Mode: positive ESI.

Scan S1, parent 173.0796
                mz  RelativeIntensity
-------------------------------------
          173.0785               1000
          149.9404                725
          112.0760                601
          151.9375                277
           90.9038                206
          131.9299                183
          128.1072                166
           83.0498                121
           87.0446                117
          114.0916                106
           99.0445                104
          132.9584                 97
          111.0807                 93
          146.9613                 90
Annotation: Low-mass fragments fit 87.0446 C4H7O2+, 83.0498 C5H7O+. No formula scored well. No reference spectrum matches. Retention time: 0.5 min.

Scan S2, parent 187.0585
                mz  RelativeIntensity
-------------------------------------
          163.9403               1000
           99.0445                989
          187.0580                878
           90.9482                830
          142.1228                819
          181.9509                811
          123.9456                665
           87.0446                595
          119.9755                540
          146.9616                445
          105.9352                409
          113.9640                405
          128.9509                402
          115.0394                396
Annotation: Low-mass fragments fit 115.0394 C5H7O3+, 87.0446 C4H7O2+. No formula scored well. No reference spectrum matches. Retention time: 0.5 min.

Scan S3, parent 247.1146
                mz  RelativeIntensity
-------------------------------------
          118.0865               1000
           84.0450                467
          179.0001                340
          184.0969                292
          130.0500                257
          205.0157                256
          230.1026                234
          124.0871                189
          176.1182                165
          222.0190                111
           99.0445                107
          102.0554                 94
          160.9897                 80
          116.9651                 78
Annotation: No formula scored well. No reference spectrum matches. Retention time: 0.5 min.

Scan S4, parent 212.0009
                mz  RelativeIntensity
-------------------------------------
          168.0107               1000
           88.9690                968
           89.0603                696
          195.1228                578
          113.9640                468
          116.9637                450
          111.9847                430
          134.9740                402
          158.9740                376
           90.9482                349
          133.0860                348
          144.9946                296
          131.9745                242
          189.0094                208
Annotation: Probably not a sample metabolite as such: iron adduct ion, FeC7H10NO3+. Confidence 0.93. Retention time: 0.6 min.

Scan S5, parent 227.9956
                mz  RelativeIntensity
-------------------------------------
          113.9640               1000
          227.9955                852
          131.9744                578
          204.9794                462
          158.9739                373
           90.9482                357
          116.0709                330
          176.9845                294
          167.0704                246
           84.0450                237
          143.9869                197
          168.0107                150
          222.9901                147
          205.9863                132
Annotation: Probably not a sample metabolite as such: iron adduct ion, FeC7H10NO4+. Confidence 0.77. Retention time: 0.6 min.

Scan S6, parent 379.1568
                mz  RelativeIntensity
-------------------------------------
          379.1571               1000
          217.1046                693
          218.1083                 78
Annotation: Ion C14H28NaO10+, likely [M+Na]+ of C14H28O10; structure open. Confidence 0.88. Retention time: 0.6 min.
Chance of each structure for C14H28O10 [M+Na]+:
OCCOCCOCCOCCOC1OC(CO)C(O)C(O)C1O, p=0.48
other, p=0.52
Peak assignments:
379.1571 precursor
217.1046 C8H18NaO5+

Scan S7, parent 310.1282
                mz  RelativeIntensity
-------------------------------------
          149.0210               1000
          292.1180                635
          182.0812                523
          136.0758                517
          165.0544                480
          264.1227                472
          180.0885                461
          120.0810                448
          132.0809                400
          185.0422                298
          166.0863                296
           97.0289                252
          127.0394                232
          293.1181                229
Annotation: Neutral losses: H2O to 292.1180, CH2O2 to 264.1227. Low-mass fragments fit 132.0809 C9H10N+, 120.0810 C8H10N+, 97.0289 C5H5O2+. Commonly read as 120.0810 (phenylalanine immonium), though other structures fit. No formula scored well. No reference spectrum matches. Retention time: 0.6 min.

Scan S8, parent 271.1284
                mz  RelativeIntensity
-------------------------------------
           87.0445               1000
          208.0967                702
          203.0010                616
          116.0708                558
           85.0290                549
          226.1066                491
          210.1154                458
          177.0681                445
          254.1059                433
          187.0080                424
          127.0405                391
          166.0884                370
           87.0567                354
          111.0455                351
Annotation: Neutral losses: CH3NO to 226.1066. Low-mass fragments fit 116.0708 C5H10NO2+, 87.0445 C4H7O2+, 85.0290 C4H5O2+. No formula scored well. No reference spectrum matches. Retention time: 0.6 min.

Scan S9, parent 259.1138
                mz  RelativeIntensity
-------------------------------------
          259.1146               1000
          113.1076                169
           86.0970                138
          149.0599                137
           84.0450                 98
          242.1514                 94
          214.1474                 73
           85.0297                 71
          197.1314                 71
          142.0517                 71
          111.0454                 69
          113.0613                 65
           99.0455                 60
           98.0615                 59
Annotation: No formula scored well. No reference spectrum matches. Retention time: 0.6 min.

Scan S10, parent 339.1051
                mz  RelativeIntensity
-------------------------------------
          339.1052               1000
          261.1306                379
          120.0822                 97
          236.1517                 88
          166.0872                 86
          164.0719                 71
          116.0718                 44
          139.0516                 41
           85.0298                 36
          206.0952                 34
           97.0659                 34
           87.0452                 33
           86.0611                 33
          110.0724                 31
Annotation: Low-mass fragments fit 116.0718 C5H10NO2+, 97.0659 C6H9O+, 87.0452 C4H7O2+, 86.0611 C4H8NO+. No formula scored well. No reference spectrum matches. Retention time: 0.6 min.

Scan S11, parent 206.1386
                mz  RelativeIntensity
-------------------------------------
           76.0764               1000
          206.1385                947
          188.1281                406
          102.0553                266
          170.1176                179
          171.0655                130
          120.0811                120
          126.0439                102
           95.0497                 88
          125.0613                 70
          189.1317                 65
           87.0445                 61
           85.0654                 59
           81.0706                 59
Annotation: [M+H]+ of C9H19NO4, probably Dexpanthenol, CC(C)(CO)C(O)C(=O)NCCCO. Confidence 0.78. Retention time: 0.6 min.
Chance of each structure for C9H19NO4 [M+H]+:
Dexpanthenol, CC(C)(CO)C(O)C(=O)NCCCO, p=0.78
other, p=0.22
Peak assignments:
206.1385 precursor
188.1281 C9H18NO3+
170.1176 C9H16NO2+
120.0811 C8H10N+
102.0553 C4H8NO2+ (*C(=O)NCCCO)
95.0497 C6H7O+
87.0445 C4H7O2+
85.0654 C5H9O+
81.0706 C6H9+
76.0764 C3H10NO+

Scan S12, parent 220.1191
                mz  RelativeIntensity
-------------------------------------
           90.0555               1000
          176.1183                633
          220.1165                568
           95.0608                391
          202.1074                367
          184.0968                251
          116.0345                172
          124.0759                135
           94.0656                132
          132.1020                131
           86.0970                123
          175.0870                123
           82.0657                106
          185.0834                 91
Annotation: Low-mass fragments fit 116.0345 C4H6NO3+, 95.0608 C5H7N2+, 90.0555 C3H8NO2+, 86.0970 C5H12N+, 82.0657 C5H8N+. No formula scored well. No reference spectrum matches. Retention time: 0.6 min.

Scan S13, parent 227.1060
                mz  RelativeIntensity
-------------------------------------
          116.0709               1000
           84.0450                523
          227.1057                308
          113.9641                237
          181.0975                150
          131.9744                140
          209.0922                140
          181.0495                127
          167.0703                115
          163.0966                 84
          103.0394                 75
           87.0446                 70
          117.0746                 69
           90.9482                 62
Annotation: Tentative composition C15H15O2+. This spectrum alone may not be enough to confirm it. Some main peaks are unassigned, so the spectrum may be mixed. Retention time: 0.6 min.

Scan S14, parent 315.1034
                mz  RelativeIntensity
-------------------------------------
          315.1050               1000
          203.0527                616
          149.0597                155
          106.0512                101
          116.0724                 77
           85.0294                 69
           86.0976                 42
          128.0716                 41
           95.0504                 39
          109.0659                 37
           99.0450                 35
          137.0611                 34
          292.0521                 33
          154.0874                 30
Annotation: Tentative composition C12H20NaO8+. Confidence 0.51. Retention time: 0.6 min.
Peak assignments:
315.1050 precursor
203.0527 C6H12NaO6+
149.0597 C9H9O2+
109.0659 C7H9O+
99.0450 C5H7O2+
85.0294 C4H5O2+

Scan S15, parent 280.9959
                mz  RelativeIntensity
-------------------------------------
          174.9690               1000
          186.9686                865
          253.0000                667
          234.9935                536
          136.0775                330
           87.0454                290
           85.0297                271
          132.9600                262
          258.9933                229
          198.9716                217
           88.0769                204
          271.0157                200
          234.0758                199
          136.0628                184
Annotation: Tentative composition C8H9O9S+. Confidence 0.81. Retention time: 0.6 min.
Peak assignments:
253.0000 C7H9O8S+
174.9690 C5H3O5S+
132.9600 C3HO4S+

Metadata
Source: Homo sapiens
Mass spectrometer: Q Exactive
Preparation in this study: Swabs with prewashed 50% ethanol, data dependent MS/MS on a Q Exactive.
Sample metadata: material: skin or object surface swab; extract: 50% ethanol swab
Title: MS Group 4 Person 4.1 through 4.4
